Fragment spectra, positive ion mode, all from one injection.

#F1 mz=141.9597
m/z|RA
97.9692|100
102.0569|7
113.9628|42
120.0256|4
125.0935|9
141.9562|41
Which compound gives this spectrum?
Reads as inorganic or metal-containing ion. RT 2.5 min.

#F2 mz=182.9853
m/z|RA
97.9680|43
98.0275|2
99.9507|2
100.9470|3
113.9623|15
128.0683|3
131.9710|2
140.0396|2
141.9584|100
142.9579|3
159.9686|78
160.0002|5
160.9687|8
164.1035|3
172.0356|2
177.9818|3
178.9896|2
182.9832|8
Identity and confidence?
Reads as inorganic or metal-containing ion. RT 2.6 min.

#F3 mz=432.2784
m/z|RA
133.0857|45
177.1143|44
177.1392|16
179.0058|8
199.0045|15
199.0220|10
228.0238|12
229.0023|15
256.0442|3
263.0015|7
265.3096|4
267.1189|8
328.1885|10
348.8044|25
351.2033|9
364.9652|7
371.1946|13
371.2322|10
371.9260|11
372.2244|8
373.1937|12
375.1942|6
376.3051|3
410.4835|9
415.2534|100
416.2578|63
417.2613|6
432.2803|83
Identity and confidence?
Tentative composition C18H42NO10+. The call may need more than this one scan. RT 2.6 min.

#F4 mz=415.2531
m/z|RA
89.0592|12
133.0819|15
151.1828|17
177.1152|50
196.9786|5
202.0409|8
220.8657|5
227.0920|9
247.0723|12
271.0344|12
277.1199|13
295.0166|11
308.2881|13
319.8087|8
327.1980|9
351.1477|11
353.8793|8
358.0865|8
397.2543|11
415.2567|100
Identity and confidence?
Tentative composition C18H39O10+. Some main peaks are unassigned, so the spectrum may be mixed. RT 2.6 min.

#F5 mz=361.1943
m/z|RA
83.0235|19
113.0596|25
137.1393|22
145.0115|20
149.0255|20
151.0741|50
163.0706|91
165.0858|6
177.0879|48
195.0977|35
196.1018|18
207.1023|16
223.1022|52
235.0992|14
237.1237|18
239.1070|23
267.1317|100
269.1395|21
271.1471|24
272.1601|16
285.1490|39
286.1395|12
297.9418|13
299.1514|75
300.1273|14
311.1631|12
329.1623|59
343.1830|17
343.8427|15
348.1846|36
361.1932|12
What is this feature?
Losses from the precursor: H2O to 343.1830. By mass alone: 83.0235 C3H3N2O+. RT 2.6 min.

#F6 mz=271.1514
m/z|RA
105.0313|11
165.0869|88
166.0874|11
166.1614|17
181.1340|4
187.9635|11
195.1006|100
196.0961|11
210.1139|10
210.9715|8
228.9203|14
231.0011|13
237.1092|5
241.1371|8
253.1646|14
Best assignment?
Tentative composition C10H19N6O3+. Another ion of the same compound would help confirm this. RT 2.7 min.

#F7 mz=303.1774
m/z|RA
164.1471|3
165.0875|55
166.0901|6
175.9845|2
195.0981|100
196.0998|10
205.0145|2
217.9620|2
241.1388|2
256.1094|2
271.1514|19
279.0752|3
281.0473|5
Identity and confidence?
Tentative composition C11H23N6O4+. This scan alone may not settle the call. RT 2.7 min.

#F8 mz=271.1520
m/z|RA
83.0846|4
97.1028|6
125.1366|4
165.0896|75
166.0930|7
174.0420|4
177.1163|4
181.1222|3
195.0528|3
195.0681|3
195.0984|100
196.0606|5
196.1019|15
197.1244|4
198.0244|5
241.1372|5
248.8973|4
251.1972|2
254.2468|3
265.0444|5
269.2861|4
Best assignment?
Tentative composition C10H19N6O3+. Another ion of the same compound would help confirm this. RT 2.7 min.
Peak formulas, by exact mass: 83.0846 C6H11+ loss of C4H8N6O3; 165.0896 C8H11N3O+•; 195.0984 C7H11N6O+ loss of C3H8O2

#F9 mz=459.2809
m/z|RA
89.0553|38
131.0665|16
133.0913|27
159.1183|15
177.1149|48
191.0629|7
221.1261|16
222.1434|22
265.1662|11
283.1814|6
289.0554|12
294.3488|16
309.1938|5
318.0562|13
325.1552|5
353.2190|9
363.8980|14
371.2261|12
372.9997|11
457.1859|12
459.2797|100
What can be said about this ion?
Tentative composition C20H43O11+. Some main peaks are unassigned, so the spectrum may be mixed. RT 2.7 min.

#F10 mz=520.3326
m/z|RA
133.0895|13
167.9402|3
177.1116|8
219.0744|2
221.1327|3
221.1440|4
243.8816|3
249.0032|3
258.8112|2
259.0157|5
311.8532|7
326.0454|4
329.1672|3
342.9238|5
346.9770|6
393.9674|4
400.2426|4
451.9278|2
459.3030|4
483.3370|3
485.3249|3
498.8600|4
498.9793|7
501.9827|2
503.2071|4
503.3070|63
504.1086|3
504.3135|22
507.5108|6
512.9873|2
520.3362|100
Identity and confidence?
The ion is C22H50NO12+. Likely class: Organooxygen compounds. This scan alone may not settle the call. RT 2.7 min.
Peak formulas, by exact mass: 177.1116 C8H17O4+; 221.1327 C17H17+; 503.3070 C22H47O12+ loss of NH3; 520.3362 precursor

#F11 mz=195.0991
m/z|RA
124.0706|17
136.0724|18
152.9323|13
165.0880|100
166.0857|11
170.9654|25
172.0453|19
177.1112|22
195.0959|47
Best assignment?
Tentative composition C9H16NaO3+. This scan alone may not settle the call. RT 2.7 min.

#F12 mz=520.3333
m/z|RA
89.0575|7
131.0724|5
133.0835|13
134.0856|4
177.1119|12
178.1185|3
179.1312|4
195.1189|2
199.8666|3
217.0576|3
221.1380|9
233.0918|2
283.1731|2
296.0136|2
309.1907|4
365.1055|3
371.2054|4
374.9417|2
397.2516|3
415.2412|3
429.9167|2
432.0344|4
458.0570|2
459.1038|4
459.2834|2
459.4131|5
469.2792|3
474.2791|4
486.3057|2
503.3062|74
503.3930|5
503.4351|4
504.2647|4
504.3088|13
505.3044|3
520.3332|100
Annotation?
Tentative composition C22H50NO12+. Another ion of the same compound would help confirm this. RT 2.8 min.
Peak formulas, by exact mass: 177.1119 C8H17O4+; 221.1380 C10H21O5+; 503.3062 C22H47O12+ loss of NH3; 520.3332 precursor

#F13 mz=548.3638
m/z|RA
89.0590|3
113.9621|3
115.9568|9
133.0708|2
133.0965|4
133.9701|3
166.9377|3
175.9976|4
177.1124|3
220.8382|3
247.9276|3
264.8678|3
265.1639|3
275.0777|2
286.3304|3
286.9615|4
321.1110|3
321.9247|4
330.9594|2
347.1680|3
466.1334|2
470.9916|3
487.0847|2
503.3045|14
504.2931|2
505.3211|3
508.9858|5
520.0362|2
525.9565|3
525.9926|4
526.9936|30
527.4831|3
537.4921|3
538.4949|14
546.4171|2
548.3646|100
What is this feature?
Losses from the precursor: C2H7N to 503.3045. By mass alone: 133.0965 C5H13N2O2+, 89.0590 C4H9O2+. RT 2.8 min.

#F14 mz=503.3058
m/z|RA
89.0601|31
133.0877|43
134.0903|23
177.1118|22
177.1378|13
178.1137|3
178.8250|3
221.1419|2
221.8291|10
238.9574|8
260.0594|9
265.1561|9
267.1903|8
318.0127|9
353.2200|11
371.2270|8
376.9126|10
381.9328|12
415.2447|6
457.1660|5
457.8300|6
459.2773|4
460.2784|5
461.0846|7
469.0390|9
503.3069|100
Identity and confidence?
The ion is C22H47O12+. RT 2.8 min.

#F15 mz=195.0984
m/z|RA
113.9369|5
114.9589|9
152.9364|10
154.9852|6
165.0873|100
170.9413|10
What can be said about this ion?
Tentative composition C9H16NaO3+. This scan alone may not settle the call. RT 2.8 min.

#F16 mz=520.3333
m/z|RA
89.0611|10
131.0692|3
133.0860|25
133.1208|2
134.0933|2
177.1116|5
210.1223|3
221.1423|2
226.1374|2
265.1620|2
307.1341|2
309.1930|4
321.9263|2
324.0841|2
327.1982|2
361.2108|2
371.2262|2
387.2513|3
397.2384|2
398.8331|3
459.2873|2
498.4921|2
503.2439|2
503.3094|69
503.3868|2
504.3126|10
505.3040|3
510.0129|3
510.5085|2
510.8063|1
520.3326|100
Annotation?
The ion is C22H50NO12+. Another ion of the same compound would help confirm this. RT 2.8 min.

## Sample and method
Species: Homo sapiens
MS platform: maXis
Extract: methanol-water (4:1)
Material: saliva
Dentition stage: Mixed
Clinical group: severe dental caries
Method: C18 reverse phase, ESI positive, maXis
Data set: Children Saliva
